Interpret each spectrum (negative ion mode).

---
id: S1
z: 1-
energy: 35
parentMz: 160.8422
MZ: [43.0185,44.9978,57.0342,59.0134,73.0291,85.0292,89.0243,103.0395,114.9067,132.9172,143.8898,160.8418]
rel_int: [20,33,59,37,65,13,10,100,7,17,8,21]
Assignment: No confident match or formula. The spectrum may be mixed. RT 2.5 min.

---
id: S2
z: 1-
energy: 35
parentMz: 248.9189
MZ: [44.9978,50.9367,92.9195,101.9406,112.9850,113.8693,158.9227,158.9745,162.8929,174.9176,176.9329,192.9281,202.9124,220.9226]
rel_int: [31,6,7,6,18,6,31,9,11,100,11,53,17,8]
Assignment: Likely inorganic or metal-containing ion. (p = 0.80). RT 2.6 min.

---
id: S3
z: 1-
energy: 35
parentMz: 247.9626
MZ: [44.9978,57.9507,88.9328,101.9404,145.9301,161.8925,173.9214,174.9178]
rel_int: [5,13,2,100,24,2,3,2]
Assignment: Likely inorganic or metal-containing ion. (p = 0.80). RT 2.6 min.

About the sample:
Sample origin: Homo sapiens
Acquired on: Thermo Orbitrap Fusion Lumos Tribrid
Study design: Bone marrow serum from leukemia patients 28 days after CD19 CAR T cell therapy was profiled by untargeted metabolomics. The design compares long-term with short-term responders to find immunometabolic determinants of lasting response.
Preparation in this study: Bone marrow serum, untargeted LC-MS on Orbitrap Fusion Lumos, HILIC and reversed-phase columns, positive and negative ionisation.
Material: bone marrow serum
Treatment: CD19 CAR T cell therapy
Time: day 28 after CAR T infusion
Method: reversed-phase negative
Clinical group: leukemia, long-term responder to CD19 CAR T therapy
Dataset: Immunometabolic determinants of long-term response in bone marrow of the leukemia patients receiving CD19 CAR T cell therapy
